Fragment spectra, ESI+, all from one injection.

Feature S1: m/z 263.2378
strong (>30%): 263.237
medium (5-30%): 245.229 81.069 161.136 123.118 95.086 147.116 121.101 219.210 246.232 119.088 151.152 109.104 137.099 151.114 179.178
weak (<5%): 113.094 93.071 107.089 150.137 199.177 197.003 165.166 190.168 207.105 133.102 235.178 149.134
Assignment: Composition C18H31O+; not identified further. A better scan would help confirm this. Observed at 6.0 min.

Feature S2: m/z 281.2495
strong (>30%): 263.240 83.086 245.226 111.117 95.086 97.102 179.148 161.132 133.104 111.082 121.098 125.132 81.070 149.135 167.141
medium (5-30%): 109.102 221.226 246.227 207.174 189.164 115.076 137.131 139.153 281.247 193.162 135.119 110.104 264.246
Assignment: Peaks explained: 245.226 C18H29+, 111.117 C8H15+, 83.086 C6H11+. Composition C18H33O2+; not identified further. Observed at 6.0 min.

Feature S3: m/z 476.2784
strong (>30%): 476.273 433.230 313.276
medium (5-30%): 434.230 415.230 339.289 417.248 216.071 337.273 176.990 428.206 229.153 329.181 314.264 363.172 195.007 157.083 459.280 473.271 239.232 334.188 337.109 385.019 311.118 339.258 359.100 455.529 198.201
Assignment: Best ion formula, uncertain: C21H44NNaO7P+. A better scan would help confirm this. Observed at 6.0 min.

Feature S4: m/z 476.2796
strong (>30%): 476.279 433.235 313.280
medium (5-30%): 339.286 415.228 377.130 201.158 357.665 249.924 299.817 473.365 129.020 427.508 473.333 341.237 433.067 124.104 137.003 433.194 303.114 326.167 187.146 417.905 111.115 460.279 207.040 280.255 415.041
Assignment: Best ion formula, uncertain: C28H39NNaO4+. This ion alone may not settle the call. Observed at 6.0 min.

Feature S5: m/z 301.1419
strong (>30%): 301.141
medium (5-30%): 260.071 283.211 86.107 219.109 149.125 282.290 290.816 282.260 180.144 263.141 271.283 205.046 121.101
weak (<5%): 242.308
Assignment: Best ion formula, uncertain: C16H22NaO4+. A better scan would help confirm this. Observed at 6.1 min.

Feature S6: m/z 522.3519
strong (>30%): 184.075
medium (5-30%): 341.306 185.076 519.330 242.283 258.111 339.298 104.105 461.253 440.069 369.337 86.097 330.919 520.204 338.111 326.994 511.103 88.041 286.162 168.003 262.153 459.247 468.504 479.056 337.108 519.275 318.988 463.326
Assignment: Composition C26H53NO7P+; not identified further. Likely class: Glycerophospholipids. A better scan would help confirm this. Observed at 6.1 min.

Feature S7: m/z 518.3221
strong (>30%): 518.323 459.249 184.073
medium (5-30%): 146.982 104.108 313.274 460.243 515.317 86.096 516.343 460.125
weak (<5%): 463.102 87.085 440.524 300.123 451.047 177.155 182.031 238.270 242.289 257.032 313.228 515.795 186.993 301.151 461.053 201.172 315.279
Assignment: Peaks explained: 459.249 C21H41NaO7P+, 146.982 C2H5NaO4P+. Probably LPC 16:0, C24H50NO7P, as [M+Na]+. Observed at 6.1 min.

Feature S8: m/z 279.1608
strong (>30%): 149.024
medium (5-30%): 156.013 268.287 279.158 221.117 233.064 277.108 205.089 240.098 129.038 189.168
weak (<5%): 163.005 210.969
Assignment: Ion C16H23O4+, likely [M+H]+ of C16H22O4; structure open. Likely class: Benzene and substituted derivatives. A better scan would help confirm this. Observed at 6.1 min.
Chance of each structure for C16H22O4 [M+H]+: Dibutyl phthalate, CCCCOC(=O)c1ccccc1C(=O)OCCCC, p=0.27; Octyl hydrogen phthalate, CCCCCCCCOC(=O)c1ccccc1C(=O)O, p=0.05; Diisobutyl phthalate, CC(C)COC(=O)c1ccccc1C(=O)OCC(C)C, p=0.04; MEHP, CCCCC(CC)COC(=O)c1ccccc1C(=O)O, p=0.04; not listed, p=0.60

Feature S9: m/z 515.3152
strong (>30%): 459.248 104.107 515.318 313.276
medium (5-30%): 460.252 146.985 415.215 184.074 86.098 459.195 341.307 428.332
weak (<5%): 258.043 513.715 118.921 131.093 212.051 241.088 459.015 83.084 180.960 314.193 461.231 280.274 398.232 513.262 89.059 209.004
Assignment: Small ions: 104.107 C5H14NO+, 86.098 C5H12N+. Possible markers: 104.107 (choline). Observed at 6.1 min.

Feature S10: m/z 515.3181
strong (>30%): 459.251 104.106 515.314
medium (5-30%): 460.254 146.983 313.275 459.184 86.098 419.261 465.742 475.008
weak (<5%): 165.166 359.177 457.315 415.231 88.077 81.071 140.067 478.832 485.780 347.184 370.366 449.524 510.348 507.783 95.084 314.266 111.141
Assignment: Small ions: 104.106 C5H14NO+, 86.098 C5H12N+. Possible markers: 104.106 (choline). Observed at 6.2 min.

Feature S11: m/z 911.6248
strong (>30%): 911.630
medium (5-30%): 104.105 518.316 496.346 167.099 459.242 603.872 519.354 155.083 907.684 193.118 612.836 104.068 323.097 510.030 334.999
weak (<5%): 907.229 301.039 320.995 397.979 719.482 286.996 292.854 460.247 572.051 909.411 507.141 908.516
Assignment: Composition C45H92NaO16+; not identified further. This ion alone may not settle the call. Observed at 6.2 min.

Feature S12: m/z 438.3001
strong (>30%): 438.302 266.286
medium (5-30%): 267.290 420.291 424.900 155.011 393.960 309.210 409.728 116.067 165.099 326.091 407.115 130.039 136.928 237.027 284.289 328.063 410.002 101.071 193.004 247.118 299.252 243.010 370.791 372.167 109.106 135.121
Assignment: Composition C21H45NO6P+; not identified further. A better scan would help confirm this. Observed at 6.2 min.

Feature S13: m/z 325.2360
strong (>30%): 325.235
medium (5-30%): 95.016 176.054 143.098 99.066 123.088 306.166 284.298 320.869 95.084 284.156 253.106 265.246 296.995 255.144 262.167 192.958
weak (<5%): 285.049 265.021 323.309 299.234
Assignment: Composition C17H34NaO4+; not identified further. This ion alone may not settle the call. Observed at 6.3 min.

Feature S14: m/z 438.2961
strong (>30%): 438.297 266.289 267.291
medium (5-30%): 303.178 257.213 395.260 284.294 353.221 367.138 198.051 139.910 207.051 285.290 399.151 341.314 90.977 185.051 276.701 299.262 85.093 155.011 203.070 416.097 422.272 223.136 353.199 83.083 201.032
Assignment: Composition C21H45NO6P+; not identified further. A better scan would help confirm this. Observed at 6.3 min.

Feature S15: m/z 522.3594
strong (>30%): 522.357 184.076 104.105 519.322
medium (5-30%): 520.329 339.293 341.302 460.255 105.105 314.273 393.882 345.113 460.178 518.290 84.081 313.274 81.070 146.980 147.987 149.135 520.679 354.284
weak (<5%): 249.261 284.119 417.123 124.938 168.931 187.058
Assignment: Composition C26H53NO7P+; not identified further. A better scan would help confirm this. Observed at 6.3 min.

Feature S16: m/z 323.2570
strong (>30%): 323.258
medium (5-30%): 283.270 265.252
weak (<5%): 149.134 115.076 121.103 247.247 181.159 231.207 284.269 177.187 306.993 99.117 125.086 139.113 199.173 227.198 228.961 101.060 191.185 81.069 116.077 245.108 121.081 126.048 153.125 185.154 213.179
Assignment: Composition C20H35O3+; not identified further. A better scan would help confirm this. Observed at 6.3 min.

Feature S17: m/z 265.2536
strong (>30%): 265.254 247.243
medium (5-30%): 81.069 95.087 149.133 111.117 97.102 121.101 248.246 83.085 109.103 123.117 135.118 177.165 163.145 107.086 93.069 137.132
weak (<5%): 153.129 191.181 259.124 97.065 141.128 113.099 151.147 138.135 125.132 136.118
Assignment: Fragments: 247.243 C18H31+, 149.133 C11H17+, 121.101 C9H13+, 111.117 C8H15+, 97.102 C7H13+, 81.069 C6H9+. A weak lead: FA 18:1, C18H34O2, [M+H-H2O]+. Observed at 6.3 min.

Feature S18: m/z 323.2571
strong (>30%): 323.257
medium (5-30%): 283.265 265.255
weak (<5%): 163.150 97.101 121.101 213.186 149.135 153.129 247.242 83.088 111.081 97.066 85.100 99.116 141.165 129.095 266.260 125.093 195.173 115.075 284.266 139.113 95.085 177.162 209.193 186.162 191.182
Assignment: Best ion formula, uncertain: C18H36NaO3+. Observed at 6.3 min.

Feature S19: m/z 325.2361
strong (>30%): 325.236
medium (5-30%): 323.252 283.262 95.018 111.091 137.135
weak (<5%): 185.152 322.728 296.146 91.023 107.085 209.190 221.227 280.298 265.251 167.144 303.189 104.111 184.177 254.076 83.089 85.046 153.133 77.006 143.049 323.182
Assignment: Composition C17H34NaO4+; not identified further. This ion alone may not settle the call. Observed at 6.4 min.

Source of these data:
Source: Homo sapiens
Acquired on: impact
Study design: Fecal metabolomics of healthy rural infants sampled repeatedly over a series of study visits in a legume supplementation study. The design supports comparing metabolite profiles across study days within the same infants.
Run details: time: day 6; clinical group: healthy; method: C18 reverse phase, ESI positive, Maxis Impact HD; material: feces; extract: ethanol-water (9:1)
Dataset: Malawi Legume Study
